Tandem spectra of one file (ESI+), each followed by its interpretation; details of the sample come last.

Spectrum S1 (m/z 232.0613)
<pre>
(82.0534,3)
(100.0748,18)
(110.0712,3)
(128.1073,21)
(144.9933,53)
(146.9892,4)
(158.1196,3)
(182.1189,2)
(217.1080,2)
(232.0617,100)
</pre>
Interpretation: [M+Na]+ of C7H15NO4S, probably 3[N-Morpholino]propane sulfonic acid, O=S(=O)(O)CCCN1CCOCC1. A better scan would help confirm this. tR 0.3 min.
Structure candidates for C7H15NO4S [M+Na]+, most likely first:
0.87 3[N-Morpholino]propane sulfonic acid, O=S(=O)(O)CCCN1CCOCC1
0.13 something else
Peaks:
100.0748: C5H10NO+ methylene-morpholinium
128.1073: C7H14NO+
144.9933: C3H6NaO3S+ loss of C4H9NO
232.0617: C7H15NNaO4S+ precursor

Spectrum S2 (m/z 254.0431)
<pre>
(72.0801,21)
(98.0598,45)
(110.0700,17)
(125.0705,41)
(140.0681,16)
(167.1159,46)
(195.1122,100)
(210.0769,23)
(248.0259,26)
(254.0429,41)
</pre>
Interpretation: Fragments with one fitting formula: 125.0705 C6H9N2O+, 98.0598 C5H8NO+, 72.0801 C4H10N+. Formula: undetermined. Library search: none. tR 0.3 min.

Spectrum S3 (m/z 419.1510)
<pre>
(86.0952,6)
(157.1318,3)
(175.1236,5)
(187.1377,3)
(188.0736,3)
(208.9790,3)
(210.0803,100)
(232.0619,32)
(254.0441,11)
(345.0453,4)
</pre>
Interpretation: Best ion formula, uncertain: C14H31N2O8S2+. Another ion of the same compound would help confirm this. tR 0.5 min.

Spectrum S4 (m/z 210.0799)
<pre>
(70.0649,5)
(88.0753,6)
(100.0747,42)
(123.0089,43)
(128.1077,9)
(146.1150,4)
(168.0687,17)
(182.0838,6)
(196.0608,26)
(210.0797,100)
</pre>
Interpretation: The ion is C7H16NO4S+. Class: Oxazinanes. A better scan would help confirm this. tR 1.8 min.
Peaks:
70.0649: C4H8N+
88.0753: C4H10NO+
100.0747: C5H10NO+
128.1077: C7H14NO+ loss of H2O3S
168.0687: C5H14NO3S+ loss of C2H2O
182.0838: C6H16NO3S+ loss of CO
210.0797: C7H16NO4S+ precursor

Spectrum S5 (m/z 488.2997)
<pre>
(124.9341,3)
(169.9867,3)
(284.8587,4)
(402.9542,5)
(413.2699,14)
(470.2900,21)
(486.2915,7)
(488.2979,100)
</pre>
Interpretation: Best ion formula, uncertain: C28H42NO6+. A better scan would help confirm this. tR 4.7 min.

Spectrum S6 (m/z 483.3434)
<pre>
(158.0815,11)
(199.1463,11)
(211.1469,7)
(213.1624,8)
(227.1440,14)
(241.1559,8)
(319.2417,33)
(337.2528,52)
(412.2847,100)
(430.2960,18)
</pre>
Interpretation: [M+NH4]+ of C26H43NO6; best candidate, uncertain: glycocholic acid, CC(CCC(=O)NCC(=O)O)C1CCC2C3C(O)CC4CC(O)CCC4(C)C3CC(O)C12C. Class: Steroids and steroid derivatives. tR 4.8 min.
Structure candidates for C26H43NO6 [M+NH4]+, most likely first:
0.66 glycocholic acid, CC(CCC(=O)NCC(=O)O)C1CCC2C3C(O)CC4CC(O)CCC4(C)C3CC(O)C12C
0.05 glycohyocholic acid, CC(CCC(=O)NCC(=O)O)C1CCC2C3C(O)C(O)C4CC(O)CCC4(C)C3CCC12C
0.29 something else
Peaks:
158.0815: C7H12NO3+
211.1469: C16H19+
319.2417: C24H31+
337.2528: C24H33O+
412.2847: C26H38NO3+ loss of H9NO3
430.2960: C26H40NO4+ loss of 2 H2O + NH3

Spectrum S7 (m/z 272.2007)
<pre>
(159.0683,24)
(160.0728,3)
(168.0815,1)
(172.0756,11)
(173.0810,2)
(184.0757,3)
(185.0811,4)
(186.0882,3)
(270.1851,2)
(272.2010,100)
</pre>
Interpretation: [M+H]+ of C18H25NO; best candidate, uncertain: 2-Nonylquinolin-4(1h)-One, CCCCCCCCCc1cc(=O)c2ccccc2[nH]1. Class: Quinolines and derivatives. tR 6.1 min.
Structure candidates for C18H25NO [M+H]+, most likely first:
0.65 2-Nonylquinolin-4(1h)-One, CCCCCCCCCc1cc(=O)c2ccccc2[nH]1
0.04 3-methyl-2-octyl-1H-quinolin-4-one, CCCCCCCCc1[nH]c2ccccc2c(=O)c1C
0.31 something else
Peaks:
159.0683: C10H9NO+•
172.0756: C11H10NO+
272.2010: C18H26NO+ precursor

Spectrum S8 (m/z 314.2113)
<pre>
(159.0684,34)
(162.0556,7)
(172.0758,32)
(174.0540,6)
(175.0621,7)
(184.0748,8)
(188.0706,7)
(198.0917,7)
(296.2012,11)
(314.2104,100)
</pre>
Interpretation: C20H28NO2+; most likely C20H27NO2 as [M+H]+. No structure assigned. Class: Quinolines and derivatives. tR 6.5 min.
Structure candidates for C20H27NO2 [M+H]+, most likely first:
0.44 2-((Z)-undec-4'-enyl)-4-hydroxyquinoline N-oxide, CCCCCCC=CCCCc1cc(O)c2ccccc2[n+]1[O-]
0.56 something else
Peaks:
159.0684: C10H9NO+•
162.0556: C9H8NO2+
172.0758: C11H10NO+
174.0540: C10H8NO2+
175.0621: C10H9NO2+•
184.0748: C12H10NO+
188.0706: C11H10NO2+
198.0917: C13H12NO+
296.2012: C20H26NO+ loss of H2O
314.2104: C20H28NO2+ precursor

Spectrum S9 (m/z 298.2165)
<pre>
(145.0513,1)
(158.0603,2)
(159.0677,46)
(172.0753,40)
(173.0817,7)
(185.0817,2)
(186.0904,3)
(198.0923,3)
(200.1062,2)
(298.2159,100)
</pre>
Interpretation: Tentatively CCCCCCCCC=CCc1cc(=O)c2ccccc2[nH]1 or a related isomer (C20H27NO, [M+H]+). tR 6.5 min.
Structure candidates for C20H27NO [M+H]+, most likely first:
0.53 CCCCCCCCC=CCc1cc(=O)c2ccccc2[nH]1
0.06 2-[(E)-dec-1-enyl]-1-methylquinolin-4-one, CCCCCCCCC=Cc1cc(=O)c2ccccc2n1C
0.04 2-octyl-1-prop-1-enylquinolin-4-one, CC=Cn1c(CCCCCCCC)cc(=O)c2ccccc21
0.37 something else
Peaks:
159.0677: C10H9NO+•
172.0753: C11H10NO+
186.0904: C12H12NO+
298.2159: C20H28NO+ precursor

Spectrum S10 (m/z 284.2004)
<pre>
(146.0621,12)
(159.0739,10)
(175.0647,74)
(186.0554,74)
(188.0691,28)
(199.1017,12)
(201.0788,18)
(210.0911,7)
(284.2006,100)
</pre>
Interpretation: Best ion formula, uncertain: C19H26NO+. A better scan would help confirm this. Some main peaks are unassigned, so the spectrum may be mixed. tR 6.6 min.

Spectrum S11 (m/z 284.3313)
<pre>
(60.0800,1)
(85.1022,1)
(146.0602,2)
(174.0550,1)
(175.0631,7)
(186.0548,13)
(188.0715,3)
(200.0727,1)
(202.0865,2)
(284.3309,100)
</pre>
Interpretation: Best ion formula, uncertain: C19H42N+. tR 6.7 min.

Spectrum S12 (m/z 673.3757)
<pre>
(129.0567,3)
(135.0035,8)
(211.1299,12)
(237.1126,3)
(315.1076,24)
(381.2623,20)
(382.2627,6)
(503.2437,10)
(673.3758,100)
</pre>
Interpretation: Tentatively Rha-Rha-C10-C10, CCCCCCCC(CC(=O)O)OC(=O)CC(CCCCCCC)OC1OC(C)C(O)C(O)C1OC1OC(C)C(O)C(O)C1O or a related isomer (C32H58O13, [M+Na]+). Class: Fatty Acyls. tR 6.7 min.
Structure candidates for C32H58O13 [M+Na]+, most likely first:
0.63 Rha-Rha-C10-C10, CCCCCCCC(CC(=O)O)OC(=O)CC(CCCCCCC)OC1OC(C)C(O)C(O)C1OC1OC(C)C(O)C(O)C1O
0.06 CCCCCCCC(CC(=O)O)OC(=O)CC(CCCCCCC)OC1OC(C)C(O)C(OC2OC(C)C(O)C(O)C2O)C1O
0.05 CCCCCCCC(CC(=O)O)OC(=O)CC(CCCCCCC)OC1(OC2OC(C)C(O)C(O)C2O)COC(C)C(O)C1O
0.04 CCCCCC(C)C(CC(=O)O)OC(=O)CC(OC1OC(C)C(O)C(O)C1OC1OC(C)C(O)C(O)C1O)C(C)CCCCC
0.22 something else
Peaks:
211.1299: C10H20NaO3+
237.1126: C13H17O4+
315.1076: C14H19O8+
381.2623: C22H37O5+
503.2437: C22H40NaO11+
673.3758: C32H58NaO13+ precursor

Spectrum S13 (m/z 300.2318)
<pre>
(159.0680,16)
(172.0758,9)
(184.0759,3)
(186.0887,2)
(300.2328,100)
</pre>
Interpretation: Tentatively 2-Undecyl-4(1H)-quinolinone, CCCCCCCCCCCc1cc(=O)c2ccccc2[nH]1 or a related isomer (C20H29NO, [M+H]+). tR 7.0 min.
Structure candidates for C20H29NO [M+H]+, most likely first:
0.66 2-Undecyl-4(1H)-quinolinone, CCCCCCCCCCCc1cc(=O)c2ccccc2[nH]1
0.34 something else
Peaks:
159.0680: C10H9NO+•
172.0758: C11H10NO+
300.2328: C20H30NO+ precursor

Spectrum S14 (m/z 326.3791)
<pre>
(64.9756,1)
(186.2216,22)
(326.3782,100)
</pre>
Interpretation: Likely Didecyl-dimethylammonium, CCCCCCCCCC[N+](C)(C)CCCCCCCCCC or a close isomer (C22H48N, [M]+). Class: Organonitrogen compounds. A better scan would help confirm this. tR 7.1 min.
Structure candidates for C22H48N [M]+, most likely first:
0.76 Didecyl-dimethylammonium, CCCCCCCCCC[N+](C)(C)CCCCCCCCCC
0.24 something else
Peaks:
186.2216: C12H28N+
326.3782: C22H48N+ precursor

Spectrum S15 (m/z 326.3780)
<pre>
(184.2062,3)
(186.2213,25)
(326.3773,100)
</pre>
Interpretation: Likely Didecyl-dimethylammonium, CCCCCCCCCC[N+](C)(C)CCCCCCCCCC or a close isomer (C22H48N, [M]+). Class: Organonitrogen compounds. A better scan would help confirm this. tR 7.1 min.
Structure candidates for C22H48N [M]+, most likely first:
0.80 Didecyl-dimethylammonium, CCCCCCCCCC[N+](C)(C)CCCCCCCCCC
0.20 something else
Peaks:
184.2062: C12H26N+
186.2213: C12H28N+
326.3773: C22H48N+ precursor

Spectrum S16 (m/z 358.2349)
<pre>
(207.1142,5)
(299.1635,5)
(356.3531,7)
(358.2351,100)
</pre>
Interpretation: Best ion formula, uncertain: C20H33NNaO3+. A better scan would help confirm this. tR 7.1 min.

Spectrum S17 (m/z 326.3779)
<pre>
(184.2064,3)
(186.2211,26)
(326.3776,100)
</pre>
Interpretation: The ion is C22H48N+. A better scan would help confirm this. tR 7.1 min.
Peaks:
184.2064: C12H26N+
186.2211: C12H28N+
326.3776: C22H48N+ precursor

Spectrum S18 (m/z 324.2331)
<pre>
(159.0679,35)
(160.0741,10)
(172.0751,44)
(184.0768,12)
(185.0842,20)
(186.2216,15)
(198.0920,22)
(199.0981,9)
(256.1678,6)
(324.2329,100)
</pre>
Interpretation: Best ion formula, uncertain: C22H30NO+. Another ion of the same compound would help confirm this. tR 7.2 min.
Peaks:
159.0679: C10H9NO+•
172.0751: C11H10NO+
185.0842: C12H11NO+•
198.0920: C13H12NO+
324.2329: C22H30NO+ precursor

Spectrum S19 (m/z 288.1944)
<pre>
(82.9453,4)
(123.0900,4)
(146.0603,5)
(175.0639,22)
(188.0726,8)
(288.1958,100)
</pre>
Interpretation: Best ion formula, uncertain: C18H26NO2+. A better scan would help confirm this. tR 7.5 min.

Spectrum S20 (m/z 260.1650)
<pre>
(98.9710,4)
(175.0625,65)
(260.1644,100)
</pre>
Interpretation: Tentatively 2-heptyl-3-hydroxy-4(1H)-Quinolone, CCCCCCCc1nc2ccccc2c(O)c1O or a related isomer (C16H21NO2, [M+H]+). A better scan would help confirm this. tR 7.7 min.
Structure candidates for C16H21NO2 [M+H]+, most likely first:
0.37 2-heptyl-3-hydroxy-4(1H)-Quinolone, CCCCCCCc1nc2ccccc2c(O)c1O
0.63 something else
Peaks:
175.0625: C10H9NO2+•
260.1644: C16H22NO2+ precursor

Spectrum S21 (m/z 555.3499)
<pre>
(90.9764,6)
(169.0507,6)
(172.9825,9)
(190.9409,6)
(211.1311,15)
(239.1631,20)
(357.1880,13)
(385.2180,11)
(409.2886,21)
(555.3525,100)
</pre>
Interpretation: The ion is C28H52NaO9+. A better scan would help confirm this. tR 8.0 min.

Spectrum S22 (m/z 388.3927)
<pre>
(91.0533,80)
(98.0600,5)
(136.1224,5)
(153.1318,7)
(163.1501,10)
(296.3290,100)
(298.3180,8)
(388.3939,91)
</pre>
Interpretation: Tentatively N-Benzyldimethylstearyl ammonium, CCCCCCCCCCCCCCCCCC[N+](C)(C)Cc1ccccc1 or a related isomer (C27H50N, [M]+). tR 8.0 min.

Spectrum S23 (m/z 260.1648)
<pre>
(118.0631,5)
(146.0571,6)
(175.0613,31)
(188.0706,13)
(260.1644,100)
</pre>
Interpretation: [M+H]+ of C16H21NO2; best candidate, uncertain: 2-heptyl-3-hydroxy-4(1H)-Quinolone, CCCCCCCc1nc2ccccc2c(O)c1O. tR 8.3 min.

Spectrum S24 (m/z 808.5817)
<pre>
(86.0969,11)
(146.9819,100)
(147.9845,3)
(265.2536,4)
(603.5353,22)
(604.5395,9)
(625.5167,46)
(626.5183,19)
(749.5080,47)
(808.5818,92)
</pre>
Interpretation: The ion is C44H84NNaO8P+. Class: Glycerophospholipids. tR 9.0 min.
Peaks:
86.0969: C5H12N+
146.9819: C2H5NaO4P+
603.5353: C39H71O4+
749.5080: C41H75NaO8P+ loss of C3H9N
808.5818: C44H84NNaO8P+ precursor

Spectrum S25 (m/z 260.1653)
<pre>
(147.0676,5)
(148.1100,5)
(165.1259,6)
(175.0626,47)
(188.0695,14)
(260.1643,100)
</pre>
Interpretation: Tentatively 2-heptyl-3-hydroxy-4(1H)-Quinolone, CCCCCCCc1nc2ccccc2c(O)c1O or a related isomer (C16H21NO2, [M+H]+). Class: Quinolines and derivatives. tR 9.2 min.
Structure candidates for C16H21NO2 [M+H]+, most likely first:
0.32 2-heptyl-3-hydroxy-4(1H)-Quinolone, CCCCCCCc1nc2ccccc2c(O)c1O
0.05 2-heptan-2-yl-3-hydroxy-1H-quinolin-4-one, CCCCCC(C)c1[nH]c2ccccc2c(=O)c1O
0.63 something else
Peaks:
147.0676: C9H9NO+•
175.0626: C10H9NO2+•
188.0695: C11H10NO2+ loss of C5H12
260.1643: C16H22NO2+ precursor

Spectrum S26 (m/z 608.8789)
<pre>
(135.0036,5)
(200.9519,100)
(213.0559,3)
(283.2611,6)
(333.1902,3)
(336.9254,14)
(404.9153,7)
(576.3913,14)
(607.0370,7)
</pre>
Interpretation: Reads as inorganic or metal-containing ion. tR 9.7 min.

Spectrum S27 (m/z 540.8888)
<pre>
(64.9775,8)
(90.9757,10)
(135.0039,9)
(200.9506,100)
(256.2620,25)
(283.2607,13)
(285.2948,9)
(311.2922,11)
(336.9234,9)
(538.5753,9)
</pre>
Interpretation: Reads as inorganic or metal-containing ion. tR 9.9 min.

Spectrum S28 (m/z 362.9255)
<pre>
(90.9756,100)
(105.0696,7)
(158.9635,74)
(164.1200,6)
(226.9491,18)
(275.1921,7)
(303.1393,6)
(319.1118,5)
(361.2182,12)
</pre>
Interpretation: Probably not a sample metabolite as such: salt cluster ion, C5H5O10Na6+. tR 10.1 min.

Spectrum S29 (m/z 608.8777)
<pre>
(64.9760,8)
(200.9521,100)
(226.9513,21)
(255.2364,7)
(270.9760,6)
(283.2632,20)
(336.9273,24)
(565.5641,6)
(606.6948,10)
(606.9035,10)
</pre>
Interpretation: Reads as inorganic or metal-containing ion. tR 10.2 min.

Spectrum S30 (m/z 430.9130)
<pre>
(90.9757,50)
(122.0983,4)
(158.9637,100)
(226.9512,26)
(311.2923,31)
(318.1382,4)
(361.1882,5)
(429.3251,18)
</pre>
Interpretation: Probably not a sample metabolite as such: salt cluster ion, C6H6O12Na7+. tR 10.3 min.

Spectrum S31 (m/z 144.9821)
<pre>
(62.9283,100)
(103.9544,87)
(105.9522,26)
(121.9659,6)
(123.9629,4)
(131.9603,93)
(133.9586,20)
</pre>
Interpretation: Reads as inorganic or metal-containing ion. tR 10.7 min.

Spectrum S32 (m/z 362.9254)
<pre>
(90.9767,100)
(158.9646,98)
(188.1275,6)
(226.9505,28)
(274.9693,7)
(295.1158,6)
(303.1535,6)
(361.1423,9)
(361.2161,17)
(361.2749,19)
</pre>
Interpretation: Reads as inorganic or metal-containing ion. tR 10.7 min.

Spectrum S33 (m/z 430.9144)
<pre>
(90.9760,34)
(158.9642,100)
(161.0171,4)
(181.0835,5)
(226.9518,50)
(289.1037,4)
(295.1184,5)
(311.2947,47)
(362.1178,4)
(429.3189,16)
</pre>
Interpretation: Probably not a sample metabolite as such: salt cluster ion, C6H6O12Na7+. tR 11.2 min.

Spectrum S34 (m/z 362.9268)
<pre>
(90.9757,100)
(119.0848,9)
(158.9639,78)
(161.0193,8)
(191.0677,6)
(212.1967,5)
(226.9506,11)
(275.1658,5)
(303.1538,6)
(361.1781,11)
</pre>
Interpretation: Probably not a sample metabolite as such: salt cluster ion, C5H5O10Na6+. tR 11.4 min.

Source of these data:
Source: Pseudomonas aeruginosa
Acquired on: impact HD
Study design: Seven Pseudomonas aeruginosa strains (two lab strains and five cystic fibrosis clinical isolates) were grown in dialyzed mucin artificial sputum medium (SCFM2) and profiled by LC-MS/MS. The aim was to compare secondary metabolite production across strains, such as acyl putrescines, rhamnolipids and phenazines.
Preparation in this study: Static 48 h culture at 37 C in SCFM2; extracted with ethyl acetate:methanol, resuspended in methanol; Kinetex C18 UPLC, 9 min water-acetonitrile gradient, Bruker maXis II qTOF, positive ESI data-dependent MS/MS.
Strain: PA14
Time: 48 h
Origin: laboratory strain
Extract: ethyl acetate:methanol 1:1
Medium: dialyzed bovine submaxillary mucin SCFM2 artificial sputum medium
Dataset: Pseudomonas aeruginosa Strains in dBSM SCFM2
Keywords: strains, artificial sputum medium, workflow example
